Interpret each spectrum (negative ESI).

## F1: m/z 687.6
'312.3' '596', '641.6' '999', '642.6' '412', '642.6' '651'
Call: Best ion formula, uncertain: C40H79O8-. This scan alone may not settle the call. RT = 9.4 min

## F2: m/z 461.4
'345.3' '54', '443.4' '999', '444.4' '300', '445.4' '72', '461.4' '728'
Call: Composition C29H49O4-; not identified further. This scan alone may not settle the call. Estimated probability 0.97. RT = 9.2 min

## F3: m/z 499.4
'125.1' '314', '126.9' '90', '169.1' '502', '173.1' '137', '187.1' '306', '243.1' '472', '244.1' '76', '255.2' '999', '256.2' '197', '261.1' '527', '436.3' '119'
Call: Composition C28H51O7-; not identified further. Class: Glycerolipids. This scan alone may not settle the call. Estimated probability 0.98. RT = 9.3 min

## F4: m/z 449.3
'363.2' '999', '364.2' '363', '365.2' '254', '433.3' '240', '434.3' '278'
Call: Best ion formula, uncertain: C26H41O6-. This ion alone may not settle the call. RT = 9.6 min

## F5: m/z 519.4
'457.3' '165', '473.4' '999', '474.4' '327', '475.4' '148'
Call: Composition C28H55O8-; not identified further. This scan alone may not settle the call. Estimated probability 0.92. RT = 9.5 min

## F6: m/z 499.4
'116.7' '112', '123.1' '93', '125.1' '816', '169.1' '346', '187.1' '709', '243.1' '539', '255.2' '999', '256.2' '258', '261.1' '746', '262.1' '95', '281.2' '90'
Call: Composition C28H51O7-; not identified further. Class: Glycerolipids. This scan alone may not settle the call. Estimated probability 0.98. RT = 9.2 min

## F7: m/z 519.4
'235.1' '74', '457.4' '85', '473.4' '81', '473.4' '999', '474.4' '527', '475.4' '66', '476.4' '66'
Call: Composition C28H55O8-; not identified further. This scan alone may not settle the call. Estimated probability 0.94. RT = 9.6 min

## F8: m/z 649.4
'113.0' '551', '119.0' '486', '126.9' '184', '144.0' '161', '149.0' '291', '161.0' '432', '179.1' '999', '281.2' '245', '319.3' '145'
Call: Composition C37H61O9-; not identified further. This scan alone may not settle the call. Estimated probability 0.91. RT = 9.2 min

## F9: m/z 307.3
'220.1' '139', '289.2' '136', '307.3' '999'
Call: Best ion formula, uncertain: C20H35O2-. This scan alone may not settle the call. RT = 9.4 min

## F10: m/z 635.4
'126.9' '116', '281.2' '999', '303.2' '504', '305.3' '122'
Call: Best ion formula, uncertain: C36H59O9-. This scan alone may not settle the call. Estimated probability 0.81. RT = 9.2 min

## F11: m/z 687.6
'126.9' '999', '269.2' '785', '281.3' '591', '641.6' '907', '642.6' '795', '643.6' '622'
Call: Best ion formula, uncertain: C40H79O8-. This scan alone may not settle the call. RT = 9.5 min

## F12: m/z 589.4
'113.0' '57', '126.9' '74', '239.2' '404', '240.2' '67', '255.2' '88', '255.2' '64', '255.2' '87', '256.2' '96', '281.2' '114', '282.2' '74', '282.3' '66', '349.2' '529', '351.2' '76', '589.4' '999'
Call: Best ion formula, uncertain: C35H57O7-. This ion alone may not settle the call. RT = 9.4 min

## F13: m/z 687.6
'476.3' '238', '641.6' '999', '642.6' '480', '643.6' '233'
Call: Best ion formula, uncertain: C40H79O8-. This scan alone may not settle the call. Estimated probability 0.87. RT = 9.6 min

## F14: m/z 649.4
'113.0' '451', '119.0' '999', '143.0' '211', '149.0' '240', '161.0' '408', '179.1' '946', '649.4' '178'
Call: Composition C37H61O9-; not identified further. This scan alone may not settle the call. Estimated probability 0.91. RT = 9.3 min

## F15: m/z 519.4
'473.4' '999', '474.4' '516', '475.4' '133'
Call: Composition C28H55O8-; not identified further. This scan alone may not settle the call. Estimated probability 0.91. RT = 9.5 min

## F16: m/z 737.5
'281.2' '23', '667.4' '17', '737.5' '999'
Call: Best ion formula, uncertain: C37H69O12S-. This scan alone may not settle the call. RT = 9.2 min

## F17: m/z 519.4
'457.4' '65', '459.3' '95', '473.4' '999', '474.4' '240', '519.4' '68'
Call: Composition C28H55O8-; not identified further. This scan alone may not settle the call. Estimated probability 0.95. RT = 9.6 min

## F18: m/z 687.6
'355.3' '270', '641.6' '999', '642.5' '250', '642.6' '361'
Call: Best ion formula, uncertain: C40H79O8-. This scan alone may not settle the call. Estimated probability 0.82. RT = 9.5 min

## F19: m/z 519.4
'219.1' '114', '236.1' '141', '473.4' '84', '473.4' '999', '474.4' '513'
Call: Composition C28H55O8-; not identified further. This scan alone may not settle the call. Estimated probability 0.95. RT = 9.7 min

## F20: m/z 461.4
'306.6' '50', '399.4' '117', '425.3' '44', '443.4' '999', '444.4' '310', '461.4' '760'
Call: Likely formula C29H50O4 ([M-H]-, ion C29H49O4-). This scan alone may not settle the call. Estimated probability 0.71. RT = 9.3 min

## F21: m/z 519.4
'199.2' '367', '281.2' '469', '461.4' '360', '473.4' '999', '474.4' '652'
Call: Composition C28H55O8-; not identified further. This scan alone may not settle the call. RT = 9.2 min

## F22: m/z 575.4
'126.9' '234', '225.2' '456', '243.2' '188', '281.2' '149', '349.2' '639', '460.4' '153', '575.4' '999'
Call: Best ion formula, uncertain: C34H55O7-. This ion alone may not settle the call. Estimated probability 0.66. RT = 9.2 min

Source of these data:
Organism: Asparagopsis taxiformis
Mass spectrometer: Bruker timsTOF
Preparation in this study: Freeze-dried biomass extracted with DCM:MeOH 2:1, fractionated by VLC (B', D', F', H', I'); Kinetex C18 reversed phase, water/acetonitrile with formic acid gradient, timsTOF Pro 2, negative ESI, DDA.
Material: gametophyte thalli
Sampling year: 2021
Time: Winter
Dataset: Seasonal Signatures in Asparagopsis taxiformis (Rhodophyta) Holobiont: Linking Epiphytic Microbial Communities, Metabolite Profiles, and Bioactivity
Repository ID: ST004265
